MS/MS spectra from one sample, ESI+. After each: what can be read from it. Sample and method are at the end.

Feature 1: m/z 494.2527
126.026:100 145.109:18 157.102:20[C12H13+] 159.120:47[C9H19S+] 171.123:21 175.110:20 185.137:16[C11H21S+] 197.137:29[C12H21S+] 199.148:20[C15H19+] 208.065:59[C7H14NO4S+] 209.134:30[C16H17+] 211.150:19[C16H19+] 227.147:35[C13H23OS+] 253.158:19[C18H21O+] 317.233:17 333.221:34[C24H29O+] 335.237:64[C24H31O+] 351.227:28 353.242:40 371.256:20 460.248:26 478.264:29
Interpretation: Tentative composition C26H40NO6S+. Class: Steroids and steroid derivatives. A better scan would help confirm this. It comes off at 3.8 min.

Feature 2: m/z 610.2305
126.028:47 133.109:16 161.101:40[C8H17OS+] 189.094:23 189.130:17 208.066:69[C7H14NO4S+] 209.129:16 286.111:90 287.111:25 288.129:17 314.099:19 328.122:16 333.220:65[C24H29O+] 351.225:89 352.230:32 369.241:100 370.243:25 458.231:21 476.243:38 494.257:75 495.258:32[C26H39O9+] 512.271:28[C26H42NO7S+ loss of H2O4S]
Interpretation: Ion formula C26H44NO11S2+; adduct and structure open. Class: Steroids and steroid derivatives. It comes off at 3.1 min.

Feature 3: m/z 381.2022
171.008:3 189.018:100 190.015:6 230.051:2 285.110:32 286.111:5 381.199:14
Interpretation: Formula candidates: C19H29N2O6+ (66% of fragment height). It comes off at 7.5 min.

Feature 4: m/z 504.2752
126.023:6[C2H8NO3S+] 147.111:9 148.007:100[C4H6NO3S+] 149.009:6 149.997:6 208.067:11 235.142:6 239.152:5 243.137:7[C14H20NaO2+] 323.242:6 333.217:6 339.272:6 345.191:6[C21H29O2S+] 351.234:15 353.235:8 361.244:6[C19H37O4S+] 369.242:16 370.243:7 486.170:6 486.259:18 487.235:5 502.240:11
Interpretation: Tentative composition C26H43NNaO5S+. Class: Steroids and steroid derivatives. It comes off at 3.7 min.
Candidates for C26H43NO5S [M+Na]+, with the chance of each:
  CC(CCC(=O)NCCS(=O)(=O)O)C1CCC2C3CC=C4CC(O)CCC4(C)C3CCC12C, p=0.39
  not listed, p=0.61

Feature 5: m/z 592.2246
126.027:67 163.113:20[C11H15O+] 171.120:15[C10H19S+] 208.066:100[C7H14NO4S+] 209.133:41[C16H17+] 227.151:17 288.119:17 293.192:17[C21H25O+] 323.237:23[C23H31O+] 333.223:54[C24H29O+] 334.217:32[C23H28NO+] 335.232:19 351.229:69 352.237:41 369.236:32 406.203:24[C25H28NO4+] 476.245:48 477.242:15 478.253:16[C22H40NO8S+] 494.260:18[C26H40NO6S+ loss of H2O4S] 554.248:21 572.245:24
Interpretation: Tentative composition C26H42NO10S2+. Class: Steroids and steroid derivatives. It comes off at 3.4 min.

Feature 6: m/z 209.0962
117.008:5 121.074:5 142.984:5 147.103:5 150.081:6 165.072:76[C13H9+ loss of C2H4O] 166.081:100 167.086:9 178.079:13 179.080:8 180.099:7 181.102:9[C14H13+ loss of CO] 193.071:6 193.100:5 194.075:19 195.068:5 207.085:9 209.099:92[C15H13O+ (precursor)]
Interpretation: Tentative composition C15H13O+. This spectrum alone may not be enough to confirm it. It comes off at 6.0 min.

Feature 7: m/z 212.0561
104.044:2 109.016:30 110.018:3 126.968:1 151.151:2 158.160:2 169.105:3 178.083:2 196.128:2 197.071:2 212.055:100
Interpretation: Formula candidates: C9H10NO5+ (30% of fragment height). It comes off at 5.8 min.

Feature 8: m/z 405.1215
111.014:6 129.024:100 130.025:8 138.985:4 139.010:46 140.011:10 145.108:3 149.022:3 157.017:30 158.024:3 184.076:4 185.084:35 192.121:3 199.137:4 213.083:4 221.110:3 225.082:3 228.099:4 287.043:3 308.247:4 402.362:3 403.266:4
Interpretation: Ion formula C22H23NaO4P+; adduct and structure open. This ion alone may not settle the call. Some main peaks are unassigned, so the spectrum may be mixed. It comes off at 6.9 min.

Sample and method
Source given for the study: animalia
Acquired on: maXis
Preparation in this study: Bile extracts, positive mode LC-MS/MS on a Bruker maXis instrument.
Material: bile
Method: positive mode LC-MS/MS, maXis
Title: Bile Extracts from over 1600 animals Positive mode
Tags: Bile Acids, Animals, Bile Salts
